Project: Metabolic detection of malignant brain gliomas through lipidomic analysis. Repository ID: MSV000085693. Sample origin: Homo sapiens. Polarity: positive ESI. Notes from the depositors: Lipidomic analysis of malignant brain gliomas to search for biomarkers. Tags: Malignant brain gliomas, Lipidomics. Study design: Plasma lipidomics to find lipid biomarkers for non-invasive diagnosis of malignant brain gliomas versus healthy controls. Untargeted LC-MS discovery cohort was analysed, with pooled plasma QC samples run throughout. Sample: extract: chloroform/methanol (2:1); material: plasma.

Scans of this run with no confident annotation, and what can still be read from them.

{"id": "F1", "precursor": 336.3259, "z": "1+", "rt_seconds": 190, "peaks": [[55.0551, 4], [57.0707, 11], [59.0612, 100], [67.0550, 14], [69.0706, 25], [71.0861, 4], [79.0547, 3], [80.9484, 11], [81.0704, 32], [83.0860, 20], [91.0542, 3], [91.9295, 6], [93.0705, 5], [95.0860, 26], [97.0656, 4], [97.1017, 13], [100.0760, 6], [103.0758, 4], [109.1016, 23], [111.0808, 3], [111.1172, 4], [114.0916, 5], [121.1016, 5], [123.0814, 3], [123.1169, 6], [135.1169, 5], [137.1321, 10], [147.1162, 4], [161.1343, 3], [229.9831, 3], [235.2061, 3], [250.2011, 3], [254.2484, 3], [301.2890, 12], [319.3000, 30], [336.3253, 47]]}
Ion formula C22H42NO+; adduct and structure open. A better scan would help confirm this. Confidence 0.95.
Peaks:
  55.0551: C4H7+
  57.0707: C4H9+
  67.0550: C5H7+
  69.0706: C5H9+
  81.0704: C6H9+
  83.0860: C6H11+
  93.0705: C7H9+
  95.0860: C7H11+
  97.1017: C7H13+
  100.0760: C5H10NO+
  109.1016: C8H13+
  114.0916: C6H12NO+
  121.1016: C9H13+
  123.1169: C9H15+
  135.1169: C10H15+
  137.1321: C10H17+
  301.2890: C22H37+
  319.3000: C22H39O+
  336.3253: C22H42NO+ precursor

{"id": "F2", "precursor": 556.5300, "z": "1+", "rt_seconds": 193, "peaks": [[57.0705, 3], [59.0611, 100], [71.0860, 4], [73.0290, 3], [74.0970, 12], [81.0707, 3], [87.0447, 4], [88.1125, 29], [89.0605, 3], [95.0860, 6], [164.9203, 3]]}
Ion formula probably C34H70NO4+. The call may need more than this one scan. Much of the strong signal is not assigned to this ion.

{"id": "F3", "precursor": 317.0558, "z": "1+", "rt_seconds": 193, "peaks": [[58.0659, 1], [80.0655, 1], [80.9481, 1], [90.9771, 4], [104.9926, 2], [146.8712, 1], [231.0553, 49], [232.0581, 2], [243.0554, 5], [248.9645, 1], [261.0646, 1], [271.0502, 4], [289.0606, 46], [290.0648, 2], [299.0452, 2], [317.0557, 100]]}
Candidate ion formulas, none certain: C10H13N4O6S+ (score 0.13, explains 73%). Neutral losses: C2H2O3 to 243.0554, C3H2O3 to 231.0553.

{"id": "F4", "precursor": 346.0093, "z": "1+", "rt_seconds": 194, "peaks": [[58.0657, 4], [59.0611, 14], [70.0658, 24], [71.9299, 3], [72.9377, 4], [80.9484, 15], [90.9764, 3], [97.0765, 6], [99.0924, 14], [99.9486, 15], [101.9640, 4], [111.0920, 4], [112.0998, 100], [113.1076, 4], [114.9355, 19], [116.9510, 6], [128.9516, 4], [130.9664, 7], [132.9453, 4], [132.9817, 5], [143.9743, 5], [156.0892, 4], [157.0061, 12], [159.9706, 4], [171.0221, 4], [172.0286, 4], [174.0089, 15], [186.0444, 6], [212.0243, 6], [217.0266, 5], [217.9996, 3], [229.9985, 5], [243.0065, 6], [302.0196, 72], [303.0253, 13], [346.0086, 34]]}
Reads as iron adduct ion (FeC10H14N2O8+). Confidence 0.56.

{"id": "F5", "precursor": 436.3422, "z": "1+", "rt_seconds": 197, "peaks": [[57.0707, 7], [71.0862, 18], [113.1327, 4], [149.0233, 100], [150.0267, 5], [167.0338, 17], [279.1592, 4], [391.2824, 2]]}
C26H46NO4+; most likely C26H42O4 as [M+NH4]+. No structure assigned. Likely class: Benzene and substituted derivatives. Confidence 0.93.
Peaks:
  57.0707: C4H9+
  71.0862: C5H11+
  149.0233: C8H5O3+
  167.0338: C8H7O4+
  279.1592: C16H23O4+
Candidates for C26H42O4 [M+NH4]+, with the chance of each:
  Dinonyl phthalate, CCCCCCCCCOC(=O)c1ccccc1C(=O)OCCCCCCCCC, p=11%
  Octyl decyl phthalate, CCCCCCCCCCOC(=O)c1ccccc1C(=O)OCCCCCCCC, p=5%
  1-O-heptyl 2-O-undecyl benzene-1,2-dicarboxylate, CCCCCCCCCCCOC(=O)c1ccccc1C(=O)OCCCCCCC, p=4%
  bis(2-ethylheptyl) benzene-1,2-dicarboxylate, CCCCCC(CC)COC(=O)c1ccccc1C(=O)OCC(CC)CCCCC, p=3%
  other, p=77%

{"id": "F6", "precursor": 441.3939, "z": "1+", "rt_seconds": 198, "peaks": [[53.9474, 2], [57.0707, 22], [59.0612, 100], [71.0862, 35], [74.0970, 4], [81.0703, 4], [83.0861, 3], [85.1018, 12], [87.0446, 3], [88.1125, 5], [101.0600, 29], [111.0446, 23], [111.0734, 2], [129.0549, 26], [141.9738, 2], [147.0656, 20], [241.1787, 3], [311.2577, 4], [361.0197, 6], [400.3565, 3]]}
C27H53O4+; most likely C27H52O4 as [M+H]+. No structure assigned. Confidence 0.90.
Peaks:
  57.0707: C4H9+
  71.0862: C5H11+
  85.1018: C6H13+
  101.0600: C5H9O2+
  111.0446: C6H7O2+
  129.0549: C6H9O3+
  147.0656: C6H11O4+
Candidates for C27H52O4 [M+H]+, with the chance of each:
  CCCCCCCCCCCCCOC(=O)CCCCC(=O)OCCCCCCCC (in silico), p=14%
  other, p=86%

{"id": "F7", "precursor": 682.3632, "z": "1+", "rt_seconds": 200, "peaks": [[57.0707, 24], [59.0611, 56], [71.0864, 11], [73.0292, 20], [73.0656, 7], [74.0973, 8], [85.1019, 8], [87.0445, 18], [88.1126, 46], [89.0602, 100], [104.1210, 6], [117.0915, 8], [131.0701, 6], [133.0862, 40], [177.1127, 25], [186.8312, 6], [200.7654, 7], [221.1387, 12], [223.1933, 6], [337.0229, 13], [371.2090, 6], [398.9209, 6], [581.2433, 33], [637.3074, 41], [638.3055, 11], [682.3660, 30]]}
Neutral losses: C2H7N to 637.3074. Low-mass fragments fit 89.0602 C4H9O2+, 88.1126 C5H14N+, 87.0445 C4H7O2+, 85.1019 C6H13+, 74.0973 C4H12N+, 73.0656 C4H9O+, 73.0292 C3H5O2+, 71.0864 C5H11+, 59.0611 C2H7N2+, 57.0707 C4H9+.

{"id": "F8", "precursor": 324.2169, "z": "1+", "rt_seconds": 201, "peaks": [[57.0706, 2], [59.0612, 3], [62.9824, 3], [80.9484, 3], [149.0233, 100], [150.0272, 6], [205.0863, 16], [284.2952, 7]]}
Ion formula C18H30NO4+; adduct and structure open. Likely class: Benzene and substituted derivatives. A better scan would help confirm this. Confidence 0.98.
Peaks:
  149.0233: C8H5O3+
Candidates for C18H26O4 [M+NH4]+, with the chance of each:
  Dipentyl phthalate, CCCCCOC(=O)c1ccccc1C(=O)OCCCCC, p=10%
  other, p=90%

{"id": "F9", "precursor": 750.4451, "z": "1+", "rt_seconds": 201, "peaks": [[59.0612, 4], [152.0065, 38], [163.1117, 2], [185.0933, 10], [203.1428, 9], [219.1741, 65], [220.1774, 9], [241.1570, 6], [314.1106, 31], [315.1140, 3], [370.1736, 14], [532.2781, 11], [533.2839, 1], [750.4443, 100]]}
[M+Na]+ of C44H61N3O6; best candidate, uncertain: CC(C)(C)c1cc(Cn2c(=O)n(Cc3cc(C(C)(C)C)c(O)c(C(C)(C)C)c3)c(=O)n(Cc3cc(C(C)(C)C)c(O)c(C(C)(C)C)c3)c2=O)ccc1O. Confidence 0.62.
Peaks:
  59.0612: C2H7N2+
  152.0065: C3H3N3NaO3+
  203.1428: C14H19O+
  314.1106: C14H17N3NaO4+
  370.1736: C18H25N3NaO4+
  532.2781: C29H39N3NaO5+
  750.4443: C44H61N3NaO6+ precursor
Candidates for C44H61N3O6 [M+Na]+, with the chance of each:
  CC(C)(C)c1cc(Cn2c(=O)n(Cc3cc(C(C)(C)C)c(O)c(C(C)(C)C)c3)c(=O)n(Cc3cc(C(C)(C)C)c(O)c(C(C)(C)C)c3)c2=O)ccc1O, p=62%
  other, p=38%

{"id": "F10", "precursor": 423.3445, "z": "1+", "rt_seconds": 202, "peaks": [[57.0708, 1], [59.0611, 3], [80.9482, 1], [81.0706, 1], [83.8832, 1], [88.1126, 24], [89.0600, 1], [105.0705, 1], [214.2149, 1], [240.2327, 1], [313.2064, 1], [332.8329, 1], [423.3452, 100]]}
Low-mass fragments fit 89.0600 C4H9O2+, 88.1126 C5H14N+, 81.0706 C6H9+, 59.0611 C2H7N2+.

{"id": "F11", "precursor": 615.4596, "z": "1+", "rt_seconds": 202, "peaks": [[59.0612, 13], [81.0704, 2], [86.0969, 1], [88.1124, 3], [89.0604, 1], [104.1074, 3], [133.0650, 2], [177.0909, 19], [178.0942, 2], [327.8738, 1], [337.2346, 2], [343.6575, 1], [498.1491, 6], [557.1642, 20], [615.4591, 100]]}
Ion formula probably C36H64NaO6+. A better scan would help confirm this.

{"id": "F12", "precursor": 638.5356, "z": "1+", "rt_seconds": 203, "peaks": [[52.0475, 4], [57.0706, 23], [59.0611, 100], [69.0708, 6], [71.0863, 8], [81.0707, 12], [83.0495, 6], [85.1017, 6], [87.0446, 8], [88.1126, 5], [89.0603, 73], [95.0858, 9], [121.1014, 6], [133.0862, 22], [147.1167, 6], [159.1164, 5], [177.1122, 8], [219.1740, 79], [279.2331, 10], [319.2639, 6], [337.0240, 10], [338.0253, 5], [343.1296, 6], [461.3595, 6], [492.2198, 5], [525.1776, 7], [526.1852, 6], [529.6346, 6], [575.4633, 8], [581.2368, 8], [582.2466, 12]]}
Ion formula probably C38H72NO6+. Confidence 0.52.
Peaks:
  57.0706: C4H9+
  69.0708: C5H9+
  71.0863: C5H11+
  81.0707: C6H9+
  83.0495: C5H7O+
  85.1017: C6H13+
  87.0446: C4H7O2+
  88.1126: C5H14N+
  95.0858: C7H11+
  121.1014: C9H13+
  147.1167: C11H15+
  159.1164: C12H15+
  219.1740: C15H23O+
  279.2331: C18H31O2+
  319.2639: C21H35O2+

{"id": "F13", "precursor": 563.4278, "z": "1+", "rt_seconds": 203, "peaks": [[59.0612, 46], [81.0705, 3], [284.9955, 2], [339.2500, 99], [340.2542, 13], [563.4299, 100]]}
C32H60NaO6+; most likely C32H60O6 as [M+Na]+. No structure assigned. This ion alone may not settle the call. Confidence 0.86.
Peaks:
  339.2500: C18H36NaO4+
  563.4299: C32H60NaO6+ precursor

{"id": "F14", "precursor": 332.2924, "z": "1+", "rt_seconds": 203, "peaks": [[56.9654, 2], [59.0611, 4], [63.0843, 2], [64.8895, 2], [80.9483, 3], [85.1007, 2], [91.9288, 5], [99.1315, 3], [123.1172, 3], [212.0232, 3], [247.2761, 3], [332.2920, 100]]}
Ion formula C20H39NNaO+; adduct and structure open. This ion alone may not settle the call.

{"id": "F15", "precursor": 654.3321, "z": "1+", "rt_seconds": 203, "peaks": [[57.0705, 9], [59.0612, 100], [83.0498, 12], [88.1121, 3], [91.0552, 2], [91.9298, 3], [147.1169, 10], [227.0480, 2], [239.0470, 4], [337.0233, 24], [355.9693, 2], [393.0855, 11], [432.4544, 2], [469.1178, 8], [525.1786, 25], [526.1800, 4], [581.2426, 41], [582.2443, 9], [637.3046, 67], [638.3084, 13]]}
Ion formula probably C33H54NO8P2+. Confidence 0.82.
Peaks:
  57.0705: C4H9+
  83.0498: C5H7O+
  147.1169: C11H15+
  239.0470: C11H12O4P+
  393.0855: C15H23O8P2+
  469.1178: C21H27O8P2+
  525.1786: C25H35O8P2+
  581.2426: C29H43O8P2+
  637.3046: C33H51O8P2+

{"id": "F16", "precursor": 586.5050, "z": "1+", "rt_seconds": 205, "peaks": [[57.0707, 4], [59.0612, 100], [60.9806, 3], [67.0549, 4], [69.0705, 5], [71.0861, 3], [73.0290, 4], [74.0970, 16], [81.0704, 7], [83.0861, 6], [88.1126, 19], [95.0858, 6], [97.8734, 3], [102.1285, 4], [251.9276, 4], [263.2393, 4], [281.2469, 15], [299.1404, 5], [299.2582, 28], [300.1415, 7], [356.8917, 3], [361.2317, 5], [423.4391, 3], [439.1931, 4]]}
Low-mass fragments fit 95.0858 C7H11+, 88.1126 C5H14N+, 83.0861 C6H11+, 81.0704 C6H9+, 74.0970 C4H12N+, 59.0612 C2H7N2+.
